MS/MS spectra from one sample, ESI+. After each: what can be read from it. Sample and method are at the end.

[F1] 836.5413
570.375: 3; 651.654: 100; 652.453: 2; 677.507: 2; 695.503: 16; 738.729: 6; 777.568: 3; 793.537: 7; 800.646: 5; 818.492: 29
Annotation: Ion formula C46H79NO10P+; adduct and structure open. A better scan would help confirm this. Some main peaks are unassigned, so the spectrum may be mixed. RT = 1422 s

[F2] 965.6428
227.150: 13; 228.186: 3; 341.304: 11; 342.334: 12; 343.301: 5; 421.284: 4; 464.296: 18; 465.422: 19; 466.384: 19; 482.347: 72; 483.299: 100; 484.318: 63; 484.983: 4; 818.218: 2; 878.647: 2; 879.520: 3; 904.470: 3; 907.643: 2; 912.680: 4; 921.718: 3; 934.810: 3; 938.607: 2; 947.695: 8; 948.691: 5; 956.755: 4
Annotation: Best ion formula, uncertain: C46H97N2O14P2+. The selected precursor is its M+2 isotope peak. RT = 1426 s

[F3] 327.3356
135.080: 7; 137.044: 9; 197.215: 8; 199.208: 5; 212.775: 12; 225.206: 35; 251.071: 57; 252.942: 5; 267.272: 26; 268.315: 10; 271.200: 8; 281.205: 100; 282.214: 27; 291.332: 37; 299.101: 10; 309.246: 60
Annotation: Ion formula C20H43N2O+; adduct and structure open. A better scan would help confirm this. Some main peaks are unassigned, so the spectrum may be mixed. RT = 1430 s

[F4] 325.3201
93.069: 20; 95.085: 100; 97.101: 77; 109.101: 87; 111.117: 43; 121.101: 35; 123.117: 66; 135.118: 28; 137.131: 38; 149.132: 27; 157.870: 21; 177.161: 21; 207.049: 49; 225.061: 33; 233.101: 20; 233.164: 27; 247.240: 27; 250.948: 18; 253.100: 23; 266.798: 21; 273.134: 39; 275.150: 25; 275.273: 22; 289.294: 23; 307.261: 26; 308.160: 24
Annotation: Best ion formula, uncertain: C20H41N2O+. RT = 1432 s.
Peaks:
- 149.132 C11H17+
- 137.131 C10H17+
- 123.117 C9H15+
- 121.101 C9H13+
- 111.117 C8H15+
- 109.101 C8H13+
- 97.101 C7H13+
- 95.085 C7H11+
- 93.069 C7H9+

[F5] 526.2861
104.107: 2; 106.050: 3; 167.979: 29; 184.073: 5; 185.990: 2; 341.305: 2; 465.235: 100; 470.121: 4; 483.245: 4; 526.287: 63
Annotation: Tentative formulas, best first: C27H41N3NaO6+ (score 0.12, explains 90%). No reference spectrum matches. RT = 1434 s

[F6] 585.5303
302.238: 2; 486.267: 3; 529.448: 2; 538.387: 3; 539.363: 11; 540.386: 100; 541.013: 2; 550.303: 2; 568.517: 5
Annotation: Ion formula C36H70N2NaO2+; adduct and structure open. Another ion of the same compound would help confirm this. Some main peaks are unassigned, so the spectrum may be mixed. RT = 1437 s

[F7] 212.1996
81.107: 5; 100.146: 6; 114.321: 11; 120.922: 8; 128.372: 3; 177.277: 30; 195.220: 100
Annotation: Best ion formula, uncertain: C13H26NO+. Some main peaks are unassigned, so the spectrum may be mixed. RT = 1442 s

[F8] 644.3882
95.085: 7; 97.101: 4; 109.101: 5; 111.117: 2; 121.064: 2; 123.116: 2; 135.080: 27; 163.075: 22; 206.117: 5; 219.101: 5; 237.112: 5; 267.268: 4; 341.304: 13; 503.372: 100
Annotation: Best ion formula, uncertain: C33H59NO9P+. RT = 1443 s.
Peaks:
- 503.372 C31H51O5+
- 341.304 C21H41O3+
- 237.112 C13H17O4+
- 219.101 C13H15O3+
- 206.117 C12H16NO2+
- 163.075 C10H11O2+
- 135.080 C9H11O+
- 109.101 C8H13+
- 95.085 C7H11+

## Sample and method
Sample origin: Mus musculus
Instrument: LTQ Orbitrap Velos
Preparation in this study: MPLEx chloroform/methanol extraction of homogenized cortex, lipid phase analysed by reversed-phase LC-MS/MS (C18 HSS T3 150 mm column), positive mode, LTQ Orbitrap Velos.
Sample metadata: strain: C57BL/6J; time: 2 days; extract: MPLEx chloroform/methanol, lipid phase; treatment: wild-type West Nile virus; material: brain cortex; method: LC-MS/MS lipidomics, positive mode, C18 150 mm
Title: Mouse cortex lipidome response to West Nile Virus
